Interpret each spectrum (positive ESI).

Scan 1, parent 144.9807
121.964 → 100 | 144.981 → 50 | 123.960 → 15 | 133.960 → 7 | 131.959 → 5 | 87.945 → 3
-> Likely inorganic or metal-containing ion. tR 9.3 min.

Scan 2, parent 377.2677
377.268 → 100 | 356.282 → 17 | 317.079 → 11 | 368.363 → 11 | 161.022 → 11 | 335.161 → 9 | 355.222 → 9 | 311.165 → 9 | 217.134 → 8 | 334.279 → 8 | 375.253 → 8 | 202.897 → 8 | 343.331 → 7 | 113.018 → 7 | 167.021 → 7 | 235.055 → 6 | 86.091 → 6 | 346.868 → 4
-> Tentative composition C21H38NaO4+. A better scan would help confirm this. tR 9.1 min.

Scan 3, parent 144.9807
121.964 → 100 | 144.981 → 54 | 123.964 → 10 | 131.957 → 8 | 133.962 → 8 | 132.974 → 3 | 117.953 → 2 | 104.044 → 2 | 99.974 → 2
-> Likely inorganic or metal-containing ion. A better scan would help confirm this. tR 9.3 min.

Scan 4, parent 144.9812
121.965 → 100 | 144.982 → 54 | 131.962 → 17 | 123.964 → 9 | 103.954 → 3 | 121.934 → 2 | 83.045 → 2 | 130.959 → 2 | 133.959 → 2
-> Likely inorganic or metal-containing ion. tR 9.2 min.

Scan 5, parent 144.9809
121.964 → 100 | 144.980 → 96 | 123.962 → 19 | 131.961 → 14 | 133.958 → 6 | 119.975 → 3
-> Likely inorganic or metal-containing ion. tR 9.3 min.

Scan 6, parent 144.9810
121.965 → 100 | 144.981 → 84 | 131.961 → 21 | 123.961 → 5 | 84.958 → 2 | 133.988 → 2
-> Likely inorganic or metal-containing ion. tR 9.3 min.

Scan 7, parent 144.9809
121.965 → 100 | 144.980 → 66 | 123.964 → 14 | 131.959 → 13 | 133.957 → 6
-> Likely inorganic or metal-containing ion. tR 9.5 min.

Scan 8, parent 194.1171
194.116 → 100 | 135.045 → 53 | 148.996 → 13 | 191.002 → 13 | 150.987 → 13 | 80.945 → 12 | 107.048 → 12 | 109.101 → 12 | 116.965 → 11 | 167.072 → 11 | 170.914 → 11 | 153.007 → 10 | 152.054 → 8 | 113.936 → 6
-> Tentative composition C11H16NO2+. tR 9.5 min.

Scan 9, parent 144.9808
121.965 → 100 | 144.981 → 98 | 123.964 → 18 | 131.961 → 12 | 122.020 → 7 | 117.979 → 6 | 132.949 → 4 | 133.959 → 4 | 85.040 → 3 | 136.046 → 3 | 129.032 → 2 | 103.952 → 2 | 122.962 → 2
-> Likely inorganic or metal-containing ion. tR 9.1 min.

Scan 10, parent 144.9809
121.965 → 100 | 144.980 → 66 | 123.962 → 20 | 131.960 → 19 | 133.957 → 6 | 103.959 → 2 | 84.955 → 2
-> Likely inorganic or metal-containing ion. tR 9.3 min.

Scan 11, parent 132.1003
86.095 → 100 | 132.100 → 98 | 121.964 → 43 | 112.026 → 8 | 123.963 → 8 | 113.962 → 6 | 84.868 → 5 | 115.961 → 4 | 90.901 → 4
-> Mass differences fit CH2O2 to 86.095. Formula: undetermined. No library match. tR 9.5 min.

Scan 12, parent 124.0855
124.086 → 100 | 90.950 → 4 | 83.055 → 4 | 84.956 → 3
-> Tentative composition C6H10N3+. A better scan would help confirm this. tR 9.5 min.

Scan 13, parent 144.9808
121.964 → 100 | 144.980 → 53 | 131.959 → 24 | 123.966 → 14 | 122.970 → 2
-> Likely inorganic or metal-containing ion. tR 9.4 min.

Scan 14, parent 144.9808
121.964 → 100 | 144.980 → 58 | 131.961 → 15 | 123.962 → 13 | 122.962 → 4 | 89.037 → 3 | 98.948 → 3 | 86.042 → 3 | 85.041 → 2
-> Likely inorganic or metal-containing ion. tR 9.5 min.

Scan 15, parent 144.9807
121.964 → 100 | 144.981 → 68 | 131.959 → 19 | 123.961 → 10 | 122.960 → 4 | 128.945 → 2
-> Likely inorganic or metal-containing ion. tR 9.4 min.

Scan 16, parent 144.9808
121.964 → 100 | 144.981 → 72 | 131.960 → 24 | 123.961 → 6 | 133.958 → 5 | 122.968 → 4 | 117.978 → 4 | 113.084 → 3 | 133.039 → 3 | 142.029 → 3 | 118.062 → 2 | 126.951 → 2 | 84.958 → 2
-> Likely inorganic or metal-containing ion. tR 9.5 min.

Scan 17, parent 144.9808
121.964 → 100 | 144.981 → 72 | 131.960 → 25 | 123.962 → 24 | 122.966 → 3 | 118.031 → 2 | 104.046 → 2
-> Likely inorganic or metal-containing ion. tR 9.4 min.

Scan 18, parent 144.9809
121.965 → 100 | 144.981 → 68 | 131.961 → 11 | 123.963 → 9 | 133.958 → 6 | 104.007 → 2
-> Likely inorganic or metal-containing ion. tR 9.4 min.

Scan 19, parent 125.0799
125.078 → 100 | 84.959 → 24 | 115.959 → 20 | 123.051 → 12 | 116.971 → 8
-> Likely inorganic or metal-containing ion. A better scan would help confirm this. tR 9.2 min.

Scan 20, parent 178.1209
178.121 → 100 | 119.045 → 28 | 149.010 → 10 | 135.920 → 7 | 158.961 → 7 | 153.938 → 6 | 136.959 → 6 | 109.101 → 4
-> Composition C11H16NO+; not identified further. A better scan would help confirm this. tR 9.1 min.

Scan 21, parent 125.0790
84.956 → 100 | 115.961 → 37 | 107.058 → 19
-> Likely inorganic or metal-containing ion. A better scan would help confirm this. tR 9.2 min.

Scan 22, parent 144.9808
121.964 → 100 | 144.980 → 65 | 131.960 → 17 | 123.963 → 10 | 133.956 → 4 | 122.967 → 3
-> Likely inorganic or metal-containing ion. tR 9.5 min.

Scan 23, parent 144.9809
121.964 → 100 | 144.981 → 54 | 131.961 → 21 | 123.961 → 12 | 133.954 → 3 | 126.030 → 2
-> Likely inorganic or metal-containing ion. tR 9.5 min.

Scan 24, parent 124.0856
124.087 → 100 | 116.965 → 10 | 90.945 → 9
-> Tentative composition C6H10N3+. A better scan would help confirm this. tR 9.4 min.

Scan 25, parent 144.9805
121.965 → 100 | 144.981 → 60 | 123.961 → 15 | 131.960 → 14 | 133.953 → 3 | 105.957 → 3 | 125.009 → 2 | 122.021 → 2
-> Likely inorganic or metal-containing ion. tR 9.4 min.

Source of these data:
Source: Mus musculus
Instrument: maXis
Study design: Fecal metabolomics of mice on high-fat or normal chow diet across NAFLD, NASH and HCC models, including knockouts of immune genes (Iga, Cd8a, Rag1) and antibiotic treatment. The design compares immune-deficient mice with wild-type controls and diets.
Antibiotics: none
Method: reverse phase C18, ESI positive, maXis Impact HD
Genotype: Iga knockout
Treatment: normal chow diet
Strain: C57Bl/6
Material: feces
Extract: ethanol-water (9:1)
Time: 6 months
Health: NASH, no IgA
Data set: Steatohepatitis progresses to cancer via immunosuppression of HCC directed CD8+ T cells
